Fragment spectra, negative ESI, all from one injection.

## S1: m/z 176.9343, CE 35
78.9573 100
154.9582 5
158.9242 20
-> Likely inorganic or metal-containing ion. The spectrum may be mixed. Observed at 693 s.

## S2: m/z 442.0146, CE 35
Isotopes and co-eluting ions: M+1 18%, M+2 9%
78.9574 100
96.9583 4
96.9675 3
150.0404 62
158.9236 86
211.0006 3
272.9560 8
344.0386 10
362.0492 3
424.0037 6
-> Likely Guanosine diphosphate, Nc1nc(=O)c2ncn(C3OC(COP(=O)(O)OP(=O)(O)O)C(O)C3O)c2[nH]1 (C10H15N5O11P2, [M-H]-). Much of the strong signal is not assigned to this ion. Observed at 638 s.

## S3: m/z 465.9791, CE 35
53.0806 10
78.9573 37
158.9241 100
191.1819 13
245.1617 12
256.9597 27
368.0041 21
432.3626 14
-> Tentatively dCTP, Nc1ccn(C2CC(O)C(COP(=O)(O)OP(=O)(O)OP(=O)(O)O)O2)c(=O)n1 (C9H16N3O13P3, [M-H]-). Much of the strong signal is not assigned to this ion. Observed at 618 s.

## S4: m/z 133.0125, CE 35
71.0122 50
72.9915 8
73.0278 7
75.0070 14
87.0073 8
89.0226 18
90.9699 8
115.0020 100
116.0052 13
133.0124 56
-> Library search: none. Formula: undetermined. Neutral losses: H2O to 115.0020. The spectrum may be mixed. Observed at 663 s.

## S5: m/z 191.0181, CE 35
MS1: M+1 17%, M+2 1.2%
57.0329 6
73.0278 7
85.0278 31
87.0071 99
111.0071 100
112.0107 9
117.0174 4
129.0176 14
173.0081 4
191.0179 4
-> Ion formula C6H7O7-; adduct and structure open. A better scan would help confirm this. Much of the strong signal is not assigned to this ion. Observed at 732 s.

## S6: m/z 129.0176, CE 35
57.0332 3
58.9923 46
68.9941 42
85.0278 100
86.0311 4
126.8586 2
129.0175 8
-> Tentative composition C5H5O4-. The spectrum may be mixed. Observed at 697 s.

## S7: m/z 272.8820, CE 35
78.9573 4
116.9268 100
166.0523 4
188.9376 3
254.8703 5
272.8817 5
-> Likely inorganic or metal-containing ion. Observed at 721 s.

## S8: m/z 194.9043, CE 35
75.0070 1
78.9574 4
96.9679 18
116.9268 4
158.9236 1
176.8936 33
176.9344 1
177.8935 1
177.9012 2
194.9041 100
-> Likely inorganic or metal-containing ion. Observed at 704 s.

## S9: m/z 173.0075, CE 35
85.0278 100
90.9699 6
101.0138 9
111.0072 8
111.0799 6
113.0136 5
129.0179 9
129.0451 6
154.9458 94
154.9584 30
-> C6H5O6-; most likely C6H6O6 as [M-H]-. No structure assigned. Much of the strong signal is not assigned to this ion. The spectrum may be mixed. Observed at 700 s.

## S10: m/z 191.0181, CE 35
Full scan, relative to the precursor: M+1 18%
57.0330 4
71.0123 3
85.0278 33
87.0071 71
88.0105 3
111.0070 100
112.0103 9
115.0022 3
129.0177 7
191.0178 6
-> Ion formula C6H7O7-; adduct and structure open. A better scan would help confirm this. Much of the strong signal is not assigned to this ion. Observed at 634 s.

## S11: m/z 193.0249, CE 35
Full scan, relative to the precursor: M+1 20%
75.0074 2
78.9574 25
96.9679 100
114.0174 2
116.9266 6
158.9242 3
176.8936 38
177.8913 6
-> Likely inorganic or metal-containing ion. Observed at 693 s.

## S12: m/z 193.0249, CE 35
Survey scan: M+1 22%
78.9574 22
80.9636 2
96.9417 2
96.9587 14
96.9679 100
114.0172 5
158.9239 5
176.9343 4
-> Likely inorganic or metal-containing ion. Observed at 659 s.

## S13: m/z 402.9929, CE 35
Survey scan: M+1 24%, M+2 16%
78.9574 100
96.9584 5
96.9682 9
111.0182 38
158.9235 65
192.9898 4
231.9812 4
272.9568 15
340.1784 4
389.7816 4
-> Ion formula C9H13N2O12P2-; adduct and structure open. Much of the strong signal is not assigned to this ion. Observed at 648 s.

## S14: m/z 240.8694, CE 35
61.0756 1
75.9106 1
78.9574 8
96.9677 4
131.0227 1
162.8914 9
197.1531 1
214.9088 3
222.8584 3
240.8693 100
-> Likely inorganic or metal-containing ion. Observed at 683 s.

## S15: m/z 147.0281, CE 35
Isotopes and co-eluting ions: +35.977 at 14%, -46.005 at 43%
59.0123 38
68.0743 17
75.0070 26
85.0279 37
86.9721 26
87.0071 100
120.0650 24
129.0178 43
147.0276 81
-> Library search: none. Formula: undetermined. Neutral losses: H2O to 129.0178, C2H4O2 to 87.0071. Observed at 624 s.

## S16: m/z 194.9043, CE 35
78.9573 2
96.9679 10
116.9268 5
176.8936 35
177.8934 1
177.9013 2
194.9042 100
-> Likely inorganic or metal-containing ion. Observed at 729 s.

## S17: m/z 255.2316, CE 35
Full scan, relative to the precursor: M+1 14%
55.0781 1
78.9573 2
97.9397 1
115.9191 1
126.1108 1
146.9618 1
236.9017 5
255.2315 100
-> Tentative composition C16H31O2-. Observed at 739 s.

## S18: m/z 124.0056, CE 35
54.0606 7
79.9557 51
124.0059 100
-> Likely inorganic or metal-containing ion. A better scan would help confirm this. Observed at 645 s.

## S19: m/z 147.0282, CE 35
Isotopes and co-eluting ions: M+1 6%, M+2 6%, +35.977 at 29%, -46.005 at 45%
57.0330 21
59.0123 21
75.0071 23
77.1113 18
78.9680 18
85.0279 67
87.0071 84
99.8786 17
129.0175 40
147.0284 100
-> Ion formula C5H7O5-; adduct and structure open. Much of the strong signal is not assigned to this ion. Observed at 652 s.

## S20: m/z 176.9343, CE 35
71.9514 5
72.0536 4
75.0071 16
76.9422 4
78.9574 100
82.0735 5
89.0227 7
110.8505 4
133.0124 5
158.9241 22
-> Likely inorganic or metal-containing ion. Observed at 669 s.

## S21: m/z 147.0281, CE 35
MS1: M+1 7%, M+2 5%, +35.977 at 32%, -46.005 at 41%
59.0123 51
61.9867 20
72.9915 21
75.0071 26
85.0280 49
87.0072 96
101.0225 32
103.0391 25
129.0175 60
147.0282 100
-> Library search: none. Formula: undetermined. Neutral losses: H2O to 129.0175, CO2 to 103.0391, CH2O2 to 101.0225, C2H4O2 to 87.0072. By mass alone: 103.0391 C4H7O3-. Observed at 676 s.

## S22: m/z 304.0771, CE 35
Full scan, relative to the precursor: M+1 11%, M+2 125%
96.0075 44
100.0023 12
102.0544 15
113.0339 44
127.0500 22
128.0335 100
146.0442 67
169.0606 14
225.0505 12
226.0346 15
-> C10H14N3O8-; most likely C10H15N3O8 as [M-H]-. No structure assigned. Observed at 683 s.

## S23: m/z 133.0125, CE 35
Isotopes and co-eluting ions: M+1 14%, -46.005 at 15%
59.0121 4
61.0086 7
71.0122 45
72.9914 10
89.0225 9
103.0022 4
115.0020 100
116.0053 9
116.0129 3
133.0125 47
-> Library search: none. Formula: undetermined. Neutral losses: H2O to 115.0020, C2H4O2 to 72.9914. Observed at 621 s.

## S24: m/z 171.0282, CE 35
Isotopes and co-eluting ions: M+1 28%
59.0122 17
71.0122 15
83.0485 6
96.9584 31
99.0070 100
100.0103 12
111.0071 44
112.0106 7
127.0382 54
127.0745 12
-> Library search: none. Formula: undetermined. Neutral losses: CO2 to 127.0382, C2H4O2 to 111.0071. Observed at 711 s.

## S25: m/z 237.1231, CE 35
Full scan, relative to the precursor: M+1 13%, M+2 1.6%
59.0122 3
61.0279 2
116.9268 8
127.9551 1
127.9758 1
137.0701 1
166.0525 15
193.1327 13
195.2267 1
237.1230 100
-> Tentative composition C12H17N2O3-. A better scan would help confirm this. Observed at 739 s.

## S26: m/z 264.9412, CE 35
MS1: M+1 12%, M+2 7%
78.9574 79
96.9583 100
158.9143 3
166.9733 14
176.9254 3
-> Likely inorganic or metal-containing ion. Observed at 631 s.

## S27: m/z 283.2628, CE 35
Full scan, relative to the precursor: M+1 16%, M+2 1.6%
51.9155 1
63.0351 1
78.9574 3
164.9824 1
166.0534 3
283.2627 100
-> Tentative composition C18H35O2-. Observed at 687 s.

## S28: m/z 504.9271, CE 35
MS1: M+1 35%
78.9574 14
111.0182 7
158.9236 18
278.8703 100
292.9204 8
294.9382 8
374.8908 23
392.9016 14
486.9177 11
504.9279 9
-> Likely inorganic or metal-containing ion. Observed at 645 s.

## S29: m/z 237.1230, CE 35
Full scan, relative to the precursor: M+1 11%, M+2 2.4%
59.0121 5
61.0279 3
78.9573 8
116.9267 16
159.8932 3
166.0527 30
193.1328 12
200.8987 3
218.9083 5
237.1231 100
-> Tentative composition C12H17N2O3-. A better scan would help confirm this. Observed at 714 s.

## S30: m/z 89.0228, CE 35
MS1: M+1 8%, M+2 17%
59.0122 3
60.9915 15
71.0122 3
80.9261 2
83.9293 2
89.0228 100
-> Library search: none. Formula: undetermined. Neutral losses: H2O to 71.0122, C2H4 to 60.9915, CH2O to 59.0122. Observed at 642 s.

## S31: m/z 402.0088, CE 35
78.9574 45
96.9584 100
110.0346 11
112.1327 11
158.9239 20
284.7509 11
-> Tentatively Cytidine 5'-diphosphate, N=c1ccn(C2OC(COP(=O)(O)OP(=O)(O)O)C(O)C2O)c(O)n1 (C9H15N3O11P2, [M-H]-). Much of the strong signal is not assigned to this ion. Observed at 625 s.

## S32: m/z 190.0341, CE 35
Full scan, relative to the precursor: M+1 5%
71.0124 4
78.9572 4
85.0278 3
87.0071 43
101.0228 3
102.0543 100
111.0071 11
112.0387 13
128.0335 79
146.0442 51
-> Tentative composition C6H8NO6-. The call may need more than this one scan. Much of the strong signal is not assigned to this ion. Observed at 608 s.

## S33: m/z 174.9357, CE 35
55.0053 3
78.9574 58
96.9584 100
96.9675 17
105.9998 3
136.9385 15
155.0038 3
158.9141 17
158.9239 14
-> Likely inorganic or metal-containing ion. Observed at 631 s.

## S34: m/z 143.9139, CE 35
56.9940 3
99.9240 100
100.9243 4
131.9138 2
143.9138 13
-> Likely inorganic or metal-containing ion. Observed at 721 s.

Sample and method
Source: Mus musculus
Instrument: Thermo Q Exactive Orbitrap
Preparation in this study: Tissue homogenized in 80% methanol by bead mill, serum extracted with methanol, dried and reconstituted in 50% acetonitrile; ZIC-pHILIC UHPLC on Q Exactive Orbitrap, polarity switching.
Run details: health: normal pregnancy (euglycemic); treatment: 13C-glucose infusion of dam for 3 hours; genotype: wild type dam; material: fetal brain; time: embryonic day 10
Title: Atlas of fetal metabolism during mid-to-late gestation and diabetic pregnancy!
